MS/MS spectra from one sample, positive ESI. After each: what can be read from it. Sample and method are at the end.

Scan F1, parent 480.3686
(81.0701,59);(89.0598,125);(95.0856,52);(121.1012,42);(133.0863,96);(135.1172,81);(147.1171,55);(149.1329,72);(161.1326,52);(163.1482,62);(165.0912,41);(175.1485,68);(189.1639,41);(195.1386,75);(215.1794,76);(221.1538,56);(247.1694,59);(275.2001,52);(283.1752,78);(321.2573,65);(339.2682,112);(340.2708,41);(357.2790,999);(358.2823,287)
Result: Best ion formula, uncertain: C28H50NO5+. Some main peaks are unassigned, so the spectrum may be mixed. It comes off at 6.2 min.

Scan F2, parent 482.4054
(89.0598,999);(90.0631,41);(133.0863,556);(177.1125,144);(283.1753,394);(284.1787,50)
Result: Ion C25H56NO7+, likely [M+NH4]+ of C25H52O7; structure open. Estimated probability 0.89. It comes off at 6.2 min.
Annotated peaks: m/z 283.1753 C12H27O7+ loss of C13H29N
Chance of each structure for C25H52O7 [M+NH4]+: CCCCCCCCCCCCCOCCOCCOCCOCCOCCOCCO, p=0.27; CCCCCCCCCCCC(C)OCCOCCOCCOCCOCCOCCO (in silico), p=0.08; other, p=0.65

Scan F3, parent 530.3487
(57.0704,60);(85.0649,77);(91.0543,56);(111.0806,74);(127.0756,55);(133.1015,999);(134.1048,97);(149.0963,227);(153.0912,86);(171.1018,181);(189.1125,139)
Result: Ion C31H48NO6+, likely [M+NH4]+ of C31H44O6; structure open. Likely class: Benzene and substituted derivatives. Estimated probability 0.89. It comes off at 6.3 min.
Annotated peaks: m/z 57.0704 C4H9+; m/z 85.0649 C5H9O+; m/z 91.0543 C7H7+; m/z 111.0806 C7H11O+; m/z 127.0756 C7H11O2+; m/z 133.1015 C10H13+; m/z 149.0963 C10H13O+; m/z 153.0912 C9H13O2+; m/z 171.1018 C9H15O3+; m/z 189.1125 C9H17O4+

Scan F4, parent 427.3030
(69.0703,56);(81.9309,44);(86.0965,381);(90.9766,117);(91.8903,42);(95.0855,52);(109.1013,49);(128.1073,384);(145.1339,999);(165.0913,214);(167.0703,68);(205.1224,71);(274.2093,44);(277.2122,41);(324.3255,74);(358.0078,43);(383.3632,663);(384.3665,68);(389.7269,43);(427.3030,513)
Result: Fragments with one fitting formula: 165.0913 C10H13O2+, 145.1339 C7H17N2O+, 128.1073 C7H14NO+, 95.0855 C7H11+, 86.0965 C5H12N+, 69.0703 C5H9+. Often a marker: 86.0965 (leucine or isoleucine immonium); isomers are possible. It comes off at 6.3 min.

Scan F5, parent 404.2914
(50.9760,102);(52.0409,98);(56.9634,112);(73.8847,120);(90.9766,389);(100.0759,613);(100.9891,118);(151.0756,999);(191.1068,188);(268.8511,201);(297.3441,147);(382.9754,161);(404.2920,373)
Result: Best ion formula, uncertain: C23H38N3O3+. Estimated probability 0.55. It comes off at 6.3 min.
Annotated peaks: m/z 100.0759 C5H10NO+; m/z 151.0756 C9H11O2+; m/z 191.1068 C12H15O2+; m/z 404.2920 C23H38N3O3+ precursor

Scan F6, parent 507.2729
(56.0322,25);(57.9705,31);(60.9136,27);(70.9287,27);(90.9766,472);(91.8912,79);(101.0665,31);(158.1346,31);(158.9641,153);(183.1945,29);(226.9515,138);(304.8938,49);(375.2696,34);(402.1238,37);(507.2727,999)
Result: Composition C29H40NaO6+; not identified further. Another ion of the same compound would help confirm this. It comes off at 6.3 min.

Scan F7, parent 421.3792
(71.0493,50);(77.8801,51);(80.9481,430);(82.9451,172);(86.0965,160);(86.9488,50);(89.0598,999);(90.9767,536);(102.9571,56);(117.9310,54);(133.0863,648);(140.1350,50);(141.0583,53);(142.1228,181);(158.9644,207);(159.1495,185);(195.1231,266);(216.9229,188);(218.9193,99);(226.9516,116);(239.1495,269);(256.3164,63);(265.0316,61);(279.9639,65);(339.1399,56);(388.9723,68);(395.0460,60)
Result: Best ion formula, uncertain: C26H49N2O2+. Some main peaks are unassigned, so the spectrum may be mixed. It comes off at 6.3 min.

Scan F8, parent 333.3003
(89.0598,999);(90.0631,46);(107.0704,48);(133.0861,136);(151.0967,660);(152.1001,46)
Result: Likely 2-[2-(2-tridecoxyethoxy)ethoxy]ethanol, CCCCCCCCCCCCCOCCOCCOCCO or a close isomer (C19H40O4, [M+H]+). Likely class: Organooxygen compounds. Estimated probability 0.70. It comes off at 6.3 min.
Annotated peaks: m/z 107.0704 C4H11O3+; m/z 151.0967 C6H15O4+ loss of C13H26
Chance of each structure for C19H40O4 [M+H]+: 2-[2-(2-tridecoxyethoxy)ethoxy]ethanol, CCCCCCCCCCCCCOCCOCCOCCO, p=0.70; other, p=0.30

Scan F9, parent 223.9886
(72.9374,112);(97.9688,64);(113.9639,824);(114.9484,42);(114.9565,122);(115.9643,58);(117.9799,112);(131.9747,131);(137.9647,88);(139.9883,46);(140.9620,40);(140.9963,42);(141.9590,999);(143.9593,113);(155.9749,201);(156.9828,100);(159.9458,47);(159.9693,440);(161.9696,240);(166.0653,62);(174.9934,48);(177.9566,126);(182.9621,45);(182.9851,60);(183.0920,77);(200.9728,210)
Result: Reads as inorganic or metal-containing ion. Estimated probability 0.80. It comes off at 6.3 min.

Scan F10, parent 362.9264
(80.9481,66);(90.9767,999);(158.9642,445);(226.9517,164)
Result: Reads as salt cluster ion (C5H5O10Na6+). Estimated probability 0.94. It comes off at 6.3 min.

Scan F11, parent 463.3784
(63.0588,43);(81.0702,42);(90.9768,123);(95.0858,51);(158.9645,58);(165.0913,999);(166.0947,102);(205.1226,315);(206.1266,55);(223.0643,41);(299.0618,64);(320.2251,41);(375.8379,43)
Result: Best ion formula, uncertain: C29H51O4+. Likely class: Prenol lipids. Estimated probability 0.72. It comes off at 6.3 min.
Annotated peaks: m/z 81.0702 C6H9+; m/z 95.0858 C7H11+; m/z 165.0913 C10H13O2+; m/z 205.1226 C13H17O2+
Chance of each structure for C29H50O4 [M+H]+: Cc1c(C)c2c(c(C)c1O)CCC(C)(CCCC(C)CCCC(C)(O)CCCC(C)(C)O)O2, p=0.37; CC1=C(C)C(=O)C(CCC(C)(O)CCCC(C)CCCC(C)CCCC(C)CO)=C(C)C1=O, p=0.06; CC1=C(C)C(=O)C(CCC(C)(O)CCCC(C)CCCC(C)CCCC(C)(C)O)=C(C)C1=O, p=0.05; Cc1c(C)c2c(c(C)c1O)CCC(C)(CCCC(C)CC(O)CC(C)CCCC(C)(C)O)O2, p=0.05; other, p=0.47

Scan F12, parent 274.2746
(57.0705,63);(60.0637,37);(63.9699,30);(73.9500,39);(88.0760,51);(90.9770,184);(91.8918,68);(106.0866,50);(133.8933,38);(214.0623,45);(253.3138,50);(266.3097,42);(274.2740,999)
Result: Best ion formula, uncertain: C16H36NO2+. It comes off at 6.3 min.

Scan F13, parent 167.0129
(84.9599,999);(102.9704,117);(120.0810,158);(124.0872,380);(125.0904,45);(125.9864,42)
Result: Reads as calcium adduct ion (CaC5H7N2O2+). Estimated probability 0.89. It comes off at 6.4 min.

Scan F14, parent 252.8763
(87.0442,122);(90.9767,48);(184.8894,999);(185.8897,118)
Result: Reads as inorganic or metal-containing ion. A better scan would help confirm this. Estimated probability 0.78. It comes off at 6.4 min.

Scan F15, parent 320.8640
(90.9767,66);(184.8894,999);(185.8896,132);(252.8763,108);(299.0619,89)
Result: Reads as inorganic or metal-containing ion. Estimated probability 0.80. It comes off at 6.4 min.

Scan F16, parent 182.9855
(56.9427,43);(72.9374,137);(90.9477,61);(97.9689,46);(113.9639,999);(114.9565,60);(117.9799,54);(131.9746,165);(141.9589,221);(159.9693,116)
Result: Reads as inorganic or metal-containing ion. Estimated probability 0.80. It comes off at 6.4 min.

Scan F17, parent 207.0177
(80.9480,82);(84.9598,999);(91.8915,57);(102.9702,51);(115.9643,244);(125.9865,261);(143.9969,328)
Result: Reads as inorganic or metal-containing ion. Estimated probability 0.80. It comes off at 6.4 min.

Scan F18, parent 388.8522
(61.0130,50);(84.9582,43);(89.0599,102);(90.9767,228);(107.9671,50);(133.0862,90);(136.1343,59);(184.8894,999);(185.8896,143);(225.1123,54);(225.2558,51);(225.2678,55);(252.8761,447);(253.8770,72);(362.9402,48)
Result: Reads as inorganic or metal-containing ion. Estimated probability 0.80. It comes off at 6.4 min.

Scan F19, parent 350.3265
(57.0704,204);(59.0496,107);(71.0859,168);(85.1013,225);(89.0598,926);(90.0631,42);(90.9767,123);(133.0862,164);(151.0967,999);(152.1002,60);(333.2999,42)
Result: Tentatively 2-[2-(2-tridecoxyethoxy)ethoxy]ethanol, CCCCCCCCCCCCCOCCOCCOCCO or a related isomer (C19H40O4, [M+NH4]+). Likely class: Organooxygen compounds. Estimated probability 0.57. It comes off at 6.4 min.
Annotated peaks: m/z 57.0704 C4H9+; m/z 59.0496 C3H7O+; m/z 71.0859 C5H11+; m/z 85.1013 C6H13+; m/z 151.0967 C6H15O4+ loss of C13H29N; m/z 333.2999 C19H41O4+ loss of NH3
Chance of each structure for C19H40O4 [M+NH4]+: 2-[2-(2-tridecoxyethoxy)ethoxy]ethanol, CCCCCCCCCCCCCOCCOCCOCCO, p=0.57; 2-[2-[2-(11-methyldodecoxy)ethoxy]ethoxy]ethanol, CC(C)CCCCCCCCCCOCCOCCOCCO, p=0.07; other, p=0.36

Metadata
Organism: Homo sapiens
Instrument: Q Exactive
Preparation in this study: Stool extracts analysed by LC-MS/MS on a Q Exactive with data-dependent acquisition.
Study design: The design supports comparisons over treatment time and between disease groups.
Material: feces
Time: week 6
Clinical group: Crohn's disease
Project: Untargeted Metabolomics Samples UCSD
